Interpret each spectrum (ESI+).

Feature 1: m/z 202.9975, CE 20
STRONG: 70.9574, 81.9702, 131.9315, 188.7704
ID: Likely inorganic or metal-containing ion. Observed at 27.9 min.

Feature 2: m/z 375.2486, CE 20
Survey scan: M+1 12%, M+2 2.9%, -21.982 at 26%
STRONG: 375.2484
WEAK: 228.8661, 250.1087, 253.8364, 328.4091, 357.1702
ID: Tentative composition C21H36NaO4+. This ion alone may not settle the call. Observed at 27.9 min.

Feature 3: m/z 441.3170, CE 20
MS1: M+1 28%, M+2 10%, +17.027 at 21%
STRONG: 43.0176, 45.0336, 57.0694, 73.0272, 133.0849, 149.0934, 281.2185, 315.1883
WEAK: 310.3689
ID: Fragments with one fitting formula: 57.0694 C4H9+, 45.0336 C2H5O+, 43.0176 C2H3O+. Formula: undetermined. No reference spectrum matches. Observed at 27.9 min.

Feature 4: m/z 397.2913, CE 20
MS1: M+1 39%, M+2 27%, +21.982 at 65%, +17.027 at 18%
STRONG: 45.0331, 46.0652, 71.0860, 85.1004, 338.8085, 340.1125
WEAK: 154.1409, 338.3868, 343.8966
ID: Fragments with one fitting formula: 85.1004 C6H13+, 46.0652 C2H8N+, 45.0331 C2H5O+. Formula: undetermined. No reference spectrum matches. Observed at 27.9 min.

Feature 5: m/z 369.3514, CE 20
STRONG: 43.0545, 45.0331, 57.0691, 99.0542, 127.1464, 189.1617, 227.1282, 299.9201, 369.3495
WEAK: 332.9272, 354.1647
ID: Fragments with one fitting formula: 57.0691 C4H9+, 45.0331 C2H5O+, 43.0545 C3H7+. Formula: undetermined. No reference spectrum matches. Observed at 27.9 min.

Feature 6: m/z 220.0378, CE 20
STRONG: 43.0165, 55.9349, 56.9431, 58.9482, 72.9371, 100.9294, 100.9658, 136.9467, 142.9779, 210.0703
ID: Likely inorganic or metal-containing ion. Observed at 27.9 min.

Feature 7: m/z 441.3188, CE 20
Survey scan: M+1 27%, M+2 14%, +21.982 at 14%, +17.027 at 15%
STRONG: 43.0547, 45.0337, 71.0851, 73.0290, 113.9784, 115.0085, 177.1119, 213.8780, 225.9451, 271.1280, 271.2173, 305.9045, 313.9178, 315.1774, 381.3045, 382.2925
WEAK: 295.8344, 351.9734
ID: Fragments with one fitting formula: 71.0851 C5H11+, 45.0337 C2H5O+, 43.0547 C3H7+. Formula: undetermined. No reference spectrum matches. Observed at 27.9 min.

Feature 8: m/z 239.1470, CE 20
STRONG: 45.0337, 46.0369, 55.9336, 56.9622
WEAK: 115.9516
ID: C10H23O6+; most likely C10H22O6 as [M+H]+. No structure assigned. A better scan would help confirm this. The spectrum may be mixed. Observed at 27.9 min.
Chance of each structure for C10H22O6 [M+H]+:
- pentaethylene glycol, OCCOCCOCCOCCOCCO (0.26)
- something else (0.74)

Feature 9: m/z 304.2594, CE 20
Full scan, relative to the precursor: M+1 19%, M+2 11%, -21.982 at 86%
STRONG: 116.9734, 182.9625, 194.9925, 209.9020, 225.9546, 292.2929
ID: Tentative composition C18H35NNaO+. This ion alone may not settle the call. Some main peaks are unassigned, so the spectrum may be mixed. Observed at 27.9 min.

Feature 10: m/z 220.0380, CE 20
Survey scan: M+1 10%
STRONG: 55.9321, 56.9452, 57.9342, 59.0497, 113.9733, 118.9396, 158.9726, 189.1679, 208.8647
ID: Likely inorganic or metal-containing ion. Observed at 27.9 min.

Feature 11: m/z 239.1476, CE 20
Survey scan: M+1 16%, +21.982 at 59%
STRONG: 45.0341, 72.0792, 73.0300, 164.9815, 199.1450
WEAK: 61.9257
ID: The ion is C10H23O6+. A better scan would help confirm this. Some main peaks are unassigned, so the spectrum may be mixed. Observed at 27.9 min.

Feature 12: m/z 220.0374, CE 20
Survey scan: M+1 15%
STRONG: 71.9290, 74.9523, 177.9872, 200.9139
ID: Likely inorganic or metal-containing ion. Observed at 27.9 min.

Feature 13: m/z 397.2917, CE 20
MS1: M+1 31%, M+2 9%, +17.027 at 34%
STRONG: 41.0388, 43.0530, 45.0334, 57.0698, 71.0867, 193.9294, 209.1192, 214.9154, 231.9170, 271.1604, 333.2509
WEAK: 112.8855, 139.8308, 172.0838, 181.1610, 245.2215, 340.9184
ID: Fragments with one fitting formula: 57.0698 C4H9+, 45.0334 C2H5O+, 41.0388 C3H5+. Formula: undetermined. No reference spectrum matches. Observed at 27.9 min.

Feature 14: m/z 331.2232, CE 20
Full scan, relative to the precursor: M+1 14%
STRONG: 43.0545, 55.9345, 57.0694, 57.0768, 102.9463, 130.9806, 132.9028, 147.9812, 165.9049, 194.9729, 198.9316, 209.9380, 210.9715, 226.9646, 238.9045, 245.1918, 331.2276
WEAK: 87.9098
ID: Fragments with one fitting formula: 57.0694 C4H9+, 43.0545 C3H7+. Formula: undetermined. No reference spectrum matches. Observed at 27.9 min.

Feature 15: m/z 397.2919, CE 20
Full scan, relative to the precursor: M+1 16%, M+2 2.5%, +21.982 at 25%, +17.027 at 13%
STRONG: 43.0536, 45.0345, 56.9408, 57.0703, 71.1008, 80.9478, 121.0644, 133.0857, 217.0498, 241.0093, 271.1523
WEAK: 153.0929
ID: Fragments with one fitting formula: 133.0857 C6H13O3+, 121.0644 C8H9O+, 43.0536 C3H7+. Formula: undetermined. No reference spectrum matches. Observed at 27.9 min.

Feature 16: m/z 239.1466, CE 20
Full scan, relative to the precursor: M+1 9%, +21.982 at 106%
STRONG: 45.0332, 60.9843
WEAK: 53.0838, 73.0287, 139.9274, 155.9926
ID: Fragments with one fitting formula: 45.0332 C2H5O+. Formula: undetermined. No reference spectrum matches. Observed at 27.9 min.

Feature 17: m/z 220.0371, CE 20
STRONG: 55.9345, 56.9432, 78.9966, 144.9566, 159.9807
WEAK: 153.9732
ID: Likely inorganic or metal-containing ion. Observed at 27.9 min.

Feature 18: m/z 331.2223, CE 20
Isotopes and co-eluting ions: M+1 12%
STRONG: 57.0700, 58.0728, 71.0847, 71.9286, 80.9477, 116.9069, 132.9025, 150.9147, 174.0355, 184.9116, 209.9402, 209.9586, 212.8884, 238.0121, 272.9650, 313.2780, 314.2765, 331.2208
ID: Fragments with one fitting formula: 71.0847 C5H11+, 57.0700 C4H9+. Formula: undetermined. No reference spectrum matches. Observed at 28.0 min.

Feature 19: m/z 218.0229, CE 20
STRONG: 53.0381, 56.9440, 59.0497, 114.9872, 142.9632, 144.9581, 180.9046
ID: Likely inorganic or metal-containing ion. Observed at 28.0 min.

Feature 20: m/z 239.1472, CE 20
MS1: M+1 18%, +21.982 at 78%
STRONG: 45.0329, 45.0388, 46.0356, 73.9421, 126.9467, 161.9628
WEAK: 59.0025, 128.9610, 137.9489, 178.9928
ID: The ion is C10H23O6+. A better scan would help confirm this. Some main peaks are unassigned, so the spectrum may be mixed. Observed at 28.0 min.

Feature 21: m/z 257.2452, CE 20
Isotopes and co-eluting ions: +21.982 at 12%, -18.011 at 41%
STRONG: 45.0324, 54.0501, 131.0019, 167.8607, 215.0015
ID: Tentative composition C16H33O2+. A better scan would help confirm this. Some main peaks are unassigned, so the spectrum may be mixed. Observed at 28.0 min.

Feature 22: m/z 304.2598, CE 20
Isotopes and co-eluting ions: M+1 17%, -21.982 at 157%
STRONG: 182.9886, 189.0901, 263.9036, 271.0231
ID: Tentative composition C18H35NNaO+. This ion alone may not settle the call. Some main peaks are unassigned, so the spectrum may be mixed. Observed at 28.0 min.

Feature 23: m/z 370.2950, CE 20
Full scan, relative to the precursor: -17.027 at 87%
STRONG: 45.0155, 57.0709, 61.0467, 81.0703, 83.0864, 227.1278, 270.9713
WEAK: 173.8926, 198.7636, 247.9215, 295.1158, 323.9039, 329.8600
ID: Tentative composition C21H40NO4+. A better scan would help confirm this. Observed at 28.0 min.

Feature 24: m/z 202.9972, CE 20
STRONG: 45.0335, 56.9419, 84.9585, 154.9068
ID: Likely inorganic or metal-containing ion. Observed at 28.0 min.

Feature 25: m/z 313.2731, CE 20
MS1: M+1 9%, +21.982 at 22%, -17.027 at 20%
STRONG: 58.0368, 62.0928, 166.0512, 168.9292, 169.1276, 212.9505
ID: The ion is C19H37O3+. A better scan would help confirm this. Some main peaks are unassigned, so the spectrum may be mixed. Observed at 28.0 min.

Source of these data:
Organism or sample type: Homo sapiens
MS platform: Bruker TIMS tof MS
Extract: FASP residue (concentrate)
Material: urine
Run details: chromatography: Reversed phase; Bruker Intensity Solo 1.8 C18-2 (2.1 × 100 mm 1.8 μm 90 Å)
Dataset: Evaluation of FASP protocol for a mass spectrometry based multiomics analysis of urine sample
